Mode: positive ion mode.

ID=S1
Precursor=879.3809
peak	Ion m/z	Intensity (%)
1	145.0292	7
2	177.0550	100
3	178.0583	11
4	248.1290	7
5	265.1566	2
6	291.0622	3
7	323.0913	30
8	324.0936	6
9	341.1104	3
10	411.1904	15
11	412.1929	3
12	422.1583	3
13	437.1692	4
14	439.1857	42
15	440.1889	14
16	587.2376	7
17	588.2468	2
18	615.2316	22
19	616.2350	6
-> C48H55N4O12+; most likely C48H54N4O12 as [M+H]+. No structure assigned. Retention time: 247 s.
Peak assignments: 145.0292: C9H5O2+ | 177.0550: C10H9O3+ | 248.1290: C14H18NO3+ | 615.2316: C29H35N4O11+

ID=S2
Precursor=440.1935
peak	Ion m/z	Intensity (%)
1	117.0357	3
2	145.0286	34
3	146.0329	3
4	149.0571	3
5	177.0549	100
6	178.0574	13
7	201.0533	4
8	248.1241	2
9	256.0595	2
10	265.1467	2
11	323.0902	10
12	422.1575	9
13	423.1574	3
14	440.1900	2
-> Likely metal adduct ion. Retention time: 249 s.

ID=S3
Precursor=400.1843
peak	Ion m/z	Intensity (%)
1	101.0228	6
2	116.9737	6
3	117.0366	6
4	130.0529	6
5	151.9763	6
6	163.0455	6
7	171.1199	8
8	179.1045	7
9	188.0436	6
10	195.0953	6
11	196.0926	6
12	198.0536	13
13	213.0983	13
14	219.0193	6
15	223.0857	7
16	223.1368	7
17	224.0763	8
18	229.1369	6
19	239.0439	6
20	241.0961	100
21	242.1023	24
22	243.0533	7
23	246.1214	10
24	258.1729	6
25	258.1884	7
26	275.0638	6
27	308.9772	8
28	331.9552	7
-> C21H26N3O5+; most likely C21H25N3O5 as [M+H]+. No structure assigned. A better scan would help confirm this. Retention time: 250 s.
Peak assignments: 101.0228: C4H5O3+ | 196.0926: C5H14N3O5+ | 198.0536: C9H10O5+• | 241.0961: C11H15NO5+•

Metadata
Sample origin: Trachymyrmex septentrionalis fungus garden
MS platform: maXis
Sample: material: fungus garden; method: C18 reversed phase, ESI positive, maXis Q-TOF; extract: dichloromethane:methanol 2:1
Title: 3D Trachymyrmex septentrionalis fungus garden deconstruction
Keywords: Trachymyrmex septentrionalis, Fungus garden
